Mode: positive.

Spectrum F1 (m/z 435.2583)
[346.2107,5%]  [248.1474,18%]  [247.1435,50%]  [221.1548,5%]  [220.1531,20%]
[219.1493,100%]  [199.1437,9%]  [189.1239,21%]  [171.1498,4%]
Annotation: Formula candidates: C22H35N4O5+ (100% of fragment height). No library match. Retention 3.8 min.

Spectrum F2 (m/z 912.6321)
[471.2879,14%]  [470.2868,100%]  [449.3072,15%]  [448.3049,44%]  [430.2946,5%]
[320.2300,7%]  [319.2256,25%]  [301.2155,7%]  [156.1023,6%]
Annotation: Tentative composition C52H86N3O10+. Another ion of the same compound would help confirm this. Retention 11.6 min.
Peaks:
  m/z 156.1023 C8H14NO2+
  m/z 301.2155 C20H29O2+
  m/z 319.2256 C20H31O3+
  m/z 430.2946 C26H40NO4+

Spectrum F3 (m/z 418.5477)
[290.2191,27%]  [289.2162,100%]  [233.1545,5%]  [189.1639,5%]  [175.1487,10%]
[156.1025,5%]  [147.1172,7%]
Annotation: Fragments with one fitting formula: 156.1025 C8H14NO2+, 147.1172 C11H15+. No confident formula. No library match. Retention 12.3 min.

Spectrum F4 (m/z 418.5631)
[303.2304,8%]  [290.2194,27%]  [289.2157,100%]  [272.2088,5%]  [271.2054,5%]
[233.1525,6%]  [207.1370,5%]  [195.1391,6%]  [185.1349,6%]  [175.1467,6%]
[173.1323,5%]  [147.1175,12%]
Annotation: Fragments with one fitting formula: 173.1323 C13H17+, 147.1175 C11H15+. No confident formula. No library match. Retention 12.5 min.

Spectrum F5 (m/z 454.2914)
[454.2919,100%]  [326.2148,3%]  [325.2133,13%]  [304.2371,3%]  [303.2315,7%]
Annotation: Likely Pellasoren A, CCC=C(OC)C(=O)NC(C)C=C(C)C=C(C)C=CCC(C)C1OC(=O)C(C)CC1C or a close isomer (C26H41NO4, [M+Na]+). A better scan would help confirm this. Retention 13.1 min.
Peaks:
  m/z 325.2133 C20H30NaO2+
  m/z 454.2919 C26H41NNaO4+ precursor
Possible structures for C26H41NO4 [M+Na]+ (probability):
  Pellasoren A, CCC=C(OC)C(=O)NC(C)C=C(C)C=C(C)C=CCC(C)C1OC(=O)C(C)CC1C 27%
  CC(=O)C1CCC2C3CCC4CC(O)C(N5CCOC(C)C5)CC4(C)C3C(=O)CC12C 8%
  none of these 65%

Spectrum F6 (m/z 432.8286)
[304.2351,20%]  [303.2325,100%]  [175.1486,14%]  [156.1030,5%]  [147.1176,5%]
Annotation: Fragments with one fitting formula: 156.1030 C8H14NO2+, 147.1176 C11H15+. No confident formula. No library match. Retention 13.2 min.

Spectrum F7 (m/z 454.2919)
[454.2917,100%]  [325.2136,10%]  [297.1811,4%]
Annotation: Likely Pellasoren A, CCC=C(OC)C(=O)NC(C)C=C(C)C=C(C)C=CCC(C)C1OC(=O)C(C)CC1C or a close isomer (C26H41NO4, [M+Na]+). A better scan would help confirm this. Retention 13.6 min.
Peaks:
  m/z 297.1811 C18H26NaO2+
  m/z 454.2917 C26H41NNaO4+ precursor
Possible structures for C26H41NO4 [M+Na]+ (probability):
  Pellasoren A, CCC=C(OC)C(=O)NC(C)C=C(C)C=C(C)C=CCC(C)C1OC(=O)C(C)CC1C 27%
  CC(=O)C1CCC2C3CCC4CC(O)C(N5CCOC(C)C5)CC4(C)C3C(=O)CC12C 8%
  none of these 65%

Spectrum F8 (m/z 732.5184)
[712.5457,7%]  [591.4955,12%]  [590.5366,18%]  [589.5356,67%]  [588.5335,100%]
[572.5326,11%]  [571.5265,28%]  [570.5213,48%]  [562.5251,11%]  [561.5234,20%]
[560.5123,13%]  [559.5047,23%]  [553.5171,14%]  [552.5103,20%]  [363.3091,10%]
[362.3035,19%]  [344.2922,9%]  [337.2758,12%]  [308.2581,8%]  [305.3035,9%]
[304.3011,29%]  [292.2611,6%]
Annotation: Formula candidates: C39H75NO9P+ (97% of fragment height). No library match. Retention 16.5 min.

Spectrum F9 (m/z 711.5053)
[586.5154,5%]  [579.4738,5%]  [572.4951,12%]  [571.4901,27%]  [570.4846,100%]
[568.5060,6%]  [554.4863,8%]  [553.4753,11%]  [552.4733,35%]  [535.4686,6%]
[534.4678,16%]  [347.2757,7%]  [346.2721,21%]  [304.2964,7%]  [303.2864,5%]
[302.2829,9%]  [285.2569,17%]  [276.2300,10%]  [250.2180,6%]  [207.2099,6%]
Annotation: Tentative composition C39H72N2O7P+. Retention 19.0 min.

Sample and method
Sample origin: Sorangium cellulosum
Mass spectrometer: maXis 4G
Method: SPL-MS2
Strain: So ce38
Medium: A medium
Extract: culture extract
Study: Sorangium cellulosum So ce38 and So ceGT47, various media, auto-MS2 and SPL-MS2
